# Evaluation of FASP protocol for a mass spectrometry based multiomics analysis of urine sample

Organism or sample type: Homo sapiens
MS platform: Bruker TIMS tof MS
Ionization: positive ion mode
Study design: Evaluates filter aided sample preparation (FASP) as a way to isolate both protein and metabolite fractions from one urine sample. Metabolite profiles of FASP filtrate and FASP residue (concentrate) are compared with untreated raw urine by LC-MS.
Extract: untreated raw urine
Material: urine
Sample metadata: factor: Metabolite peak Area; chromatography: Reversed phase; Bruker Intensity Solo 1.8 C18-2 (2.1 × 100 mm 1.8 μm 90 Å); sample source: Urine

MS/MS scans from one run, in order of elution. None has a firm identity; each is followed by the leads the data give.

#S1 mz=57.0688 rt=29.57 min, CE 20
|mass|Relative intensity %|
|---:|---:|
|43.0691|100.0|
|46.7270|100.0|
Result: Best ion formula, uncertain: C4H9+. May be an in-source fragment. The spectrum may be mixed.

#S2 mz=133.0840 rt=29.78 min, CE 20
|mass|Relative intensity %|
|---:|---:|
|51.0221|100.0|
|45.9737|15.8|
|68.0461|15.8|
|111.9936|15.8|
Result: Best ion formula, uncertain: C6H13O3+.
Chance of each structure for C6H12O3 [M+H]+: Paraldehyde, CC1OC(C)OC(C)O1, p=35%; something else, p=65%
Peaks: 51.0221 = C4H3+ (C2H10O3 lost)

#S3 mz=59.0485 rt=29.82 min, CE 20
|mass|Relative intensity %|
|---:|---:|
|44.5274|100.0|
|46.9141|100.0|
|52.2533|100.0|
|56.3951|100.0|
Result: Best ion formula, uncertain: C3H7O+. May be an in-source fragment. Much of the strong signal is not assigned to this ion.

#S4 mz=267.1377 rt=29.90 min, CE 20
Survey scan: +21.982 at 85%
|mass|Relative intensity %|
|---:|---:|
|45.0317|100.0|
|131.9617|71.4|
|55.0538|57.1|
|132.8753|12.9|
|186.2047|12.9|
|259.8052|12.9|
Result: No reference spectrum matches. No confident formula. Small ions: 55.0538 C4H7+, 45.0317 C2H5O+.

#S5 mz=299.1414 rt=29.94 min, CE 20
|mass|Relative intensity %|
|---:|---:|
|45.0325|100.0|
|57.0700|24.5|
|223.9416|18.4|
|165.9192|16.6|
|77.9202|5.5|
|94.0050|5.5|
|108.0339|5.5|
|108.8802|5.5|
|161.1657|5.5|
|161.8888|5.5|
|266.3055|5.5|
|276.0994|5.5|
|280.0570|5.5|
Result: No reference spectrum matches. No confident formula. Small ions: 161.1657 C8H21N2O+, 57.0700 C4H9+, 45.0325 C2H5O+.

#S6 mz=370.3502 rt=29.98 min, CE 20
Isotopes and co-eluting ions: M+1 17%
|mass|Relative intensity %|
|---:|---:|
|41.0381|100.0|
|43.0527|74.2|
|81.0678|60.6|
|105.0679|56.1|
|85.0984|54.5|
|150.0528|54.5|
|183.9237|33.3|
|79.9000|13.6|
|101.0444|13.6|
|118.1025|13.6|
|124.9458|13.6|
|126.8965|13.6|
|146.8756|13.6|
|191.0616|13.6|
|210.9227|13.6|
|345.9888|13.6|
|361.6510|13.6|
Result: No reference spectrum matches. No confident formula. Small ions: 43.0527 C3H7+, 41.0381 C3H5+.

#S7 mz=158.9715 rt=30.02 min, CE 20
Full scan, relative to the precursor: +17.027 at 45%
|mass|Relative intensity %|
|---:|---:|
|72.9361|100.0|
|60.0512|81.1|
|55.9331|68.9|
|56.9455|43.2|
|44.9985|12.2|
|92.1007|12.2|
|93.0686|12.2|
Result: Likely inorganic or metal-containing ion. This scan alone may not settle the call.
